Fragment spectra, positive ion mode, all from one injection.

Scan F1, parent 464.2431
	m/z:147.1168; I:100; ion:C11H15+
	m/z:105.0699; I:30; ion:C8H9+
	m/z:119.0855; I:28; ion:C9H11+
	m/z:91.0542; I:21; ion:C7H7+
	m/z:132.0114; I:9; ion:C4H6NO2S+
	m/z:81.0700; I:7; ion:C6H9+
	m/z:67.0545; I:6; ion:C5H7+
	m/z:69.0702; I:6; ion:C5H9+
	m/z:85.0285; I:5; ion:C4H5O2+
	m/z:93.0699; I:5; ion:C7H9+
	m/z:148.1201; I:5
	m/z:83.0856; I:5; ion:C6H11+
	m/z:192.0324; I:4; ion:C6H10NO4S+
	m/z:261.1514; I:4; ion:C13H25O3S+
Identity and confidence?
Best ion formula, uncertain: C23H39NNaO5S+. Another ion of the same compound would help confirm this. Confidence 0.85. RT = 307 s

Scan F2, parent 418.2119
	m/z:130.0651; I:100; ion:C9H8N+
	m/z:289.1541; I:65; ion:C16H21N2O3+ (C9H7N lost)
	m/z:301.1540; I:16; ion:C17H21N2O3+ (C8H7N lost)
	m/z:391.1461; I:13
	m/z:229.1335; I:13; ion:C14H17N2O+ (C11H11NO2 lost)
	m/z:418.2124; I:6; ion:precursor
	m/z:191.1066; I:5; ion:C12H15O2+
	m/z:373.1353; I:5
	m/z:290.1574; I:4
	m/z:151.0753; I:4; ion:C9H11O2+
	m/z:72.0810; I:4
	m/z:131.0686; I:3
	m/z:221.1537; I:3
	m/z:165.0909; I:3
What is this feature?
C25H28N3O3+; most likely C25H27N3O3 as [M+H]+. No structure assigned. Confidence 0.86. RT = 312 s

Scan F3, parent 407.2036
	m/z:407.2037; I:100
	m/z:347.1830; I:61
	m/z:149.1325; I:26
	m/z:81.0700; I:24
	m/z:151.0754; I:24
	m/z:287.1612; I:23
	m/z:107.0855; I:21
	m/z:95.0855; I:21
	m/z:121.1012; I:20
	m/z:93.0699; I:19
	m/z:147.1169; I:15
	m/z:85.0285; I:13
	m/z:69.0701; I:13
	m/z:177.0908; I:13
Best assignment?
Losses from the precursor: C2H4O2 to 347.1830. Low-mass fragments fit 149.1325 C11H17+, 147.1169 C11H15+, 121.1012 C9H13+, 107.0855 C8H11+, 95.0855 C7H11+, 93.0699 C7H9+, 85.0285 C4H5O2+, 81.0700 C6H9+, 69.0701 C5H9+. RT = 318 s

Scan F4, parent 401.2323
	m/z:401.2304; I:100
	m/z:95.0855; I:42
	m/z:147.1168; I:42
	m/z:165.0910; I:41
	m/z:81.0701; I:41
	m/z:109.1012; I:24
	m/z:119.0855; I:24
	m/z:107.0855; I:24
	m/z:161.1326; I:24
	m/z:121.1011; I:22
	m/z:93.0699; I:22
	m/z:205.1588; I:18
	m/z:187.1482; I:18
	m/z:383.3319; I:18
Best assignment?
Low-mass fragments fit 161.1326 C12H17+, 147.1168 C11H15+, 121.1011 C9H13+, 119.0855 C9H11+, 109.1012 C8H13+, 107.0855 C8H11+, 95.0855 C7H11+, 93.0699 C7H9+, 81.0701 C6H9+. RT = 321 s

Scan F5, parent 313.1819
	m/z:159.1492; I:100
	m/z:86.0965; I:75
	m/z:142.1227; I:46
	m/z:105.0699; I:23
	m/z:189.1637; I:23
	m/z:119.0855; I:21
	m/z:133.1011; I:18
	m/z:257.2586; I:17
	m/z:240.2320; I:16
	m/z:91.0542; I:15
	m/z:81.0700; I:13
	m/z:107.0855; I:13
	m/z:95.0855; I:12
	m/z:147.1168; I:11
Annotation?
Low-mass fragments fit 147.1168 C11H15+, 119.0855 C9H11+, 107.0855 C8H11+, 105.0699 C8H9+, 95.0855 C7H11+, 91.0542 C7H7+, 86.0965 C5H12N+, 81.0700 C6H9+. RT = 325 s

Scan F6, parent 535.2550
	m/z:412.1868; I:100; ion:C22H26N3O5+ (C7H9NO lost)
	m/z:517.2435; I:23; ion:C29H33N4O5+ (H2O lost)
	m/z:85.0285; I:17; ion:C4H5O2+
	m/z:410.2068; I:15; ion:C23H28N3O4+ (C6H7NO2 lost)
	m/z:350.1863; I:15; ion:C21H24N3O2+ (C8H11NO4 lost)
	m/z:340.1650; I:12; ion:C19H22N3O3+ (C10H13NO3 lost)
	m/z:124.0757; I:12; ion:C7H10NO+
	m/z:289.1542; I:11; ion:C16H21N2O3+
	m/z:138.0913; I:11; ion:C8H12NO+
	m/z:413.1895; I:11
	m/z:301.1541; I:10; ion:C17H21N2O3+
	m/z:81.0700; I:10; ion:C6H9+
	m/z:288.1465; I:10; ion:C16H20N2O3+•
	m/z:95.0855; I:10; ion:C7H11+
Best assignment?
Best ion formula, uncertain: C29H35N4O6+. Confidence 0.57. RT = 326 s

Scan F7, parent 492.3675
	m/z:492.3680; I:100; ion:precursor
	m/z:165.0910; I:16; ion:C10H13O2+
	m/z:405.1620; I:11
	m/z:446.1905; I:7
	m/z:205.1223; I:6; ion:C13H17O2+
	m/z:95.0855; I:6; ion:C7H11+
	m/z:81.0700; I:6; ion:C6H9+
	m/z:109.1012; I:5; ion:C8H13+
	m/z:85.0285; I:5; ion:C4H5O2+
	m/z:428.1823; I:4
	m/z:107.0854; I:4; ion:C8H11+
	m/z:121.1012; I:3; ion:C9H13+
	m/z:133.1011; I:3
	m/z:93.0699; I:3; ion:C7H9+
What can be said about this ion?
Best ion formula, uncertain: C29H50NO5+. Confidence 0.67. RT = 326 s.
Possible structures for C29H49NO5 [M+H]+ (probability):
- Lipstatin, CCCCCC=CCC=CCC(CC1OC(=O)C1CCCCCC)OC(=O)C(CC(C)C)NC=O: 0.21
- something else: 0.79

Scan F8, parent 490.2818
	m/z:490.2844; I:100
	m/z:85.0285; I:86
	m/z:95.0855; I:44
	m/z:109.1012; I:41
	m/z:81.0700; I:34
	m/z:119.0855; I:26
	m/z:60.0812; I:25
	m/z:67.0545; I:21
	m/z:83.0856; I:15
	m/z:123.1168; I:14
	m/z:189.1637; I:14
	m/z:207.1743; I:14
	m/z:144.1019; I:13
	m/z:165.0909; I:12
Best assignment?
Low-mass fragments fit 144.1019 C7H14NO2+, 123.1168 C9H15+, 119.0855 C9H11+, 109.1012 C8H13+, 95.0855 C7H11+, 85.0285 C4H5O2+, 83.0856 C6H11+, 81.0700 C6H9+, 67.0545 C5H7+, 60.0812 C3H10N+. Ranked ion formulas (unconfirmed): C24H44NO7S+, score 0.36. RT = 329 s

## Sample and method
Organism: Homo sapiens
Instrument: Q Exactive
Study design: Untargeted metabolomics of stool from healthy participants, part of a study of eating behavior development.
Run details: material: stool; extract: ethanol-water (9:1); clinical group: healthy; method: C18 RP-UHPLC, Q Exactive, positive mode
Data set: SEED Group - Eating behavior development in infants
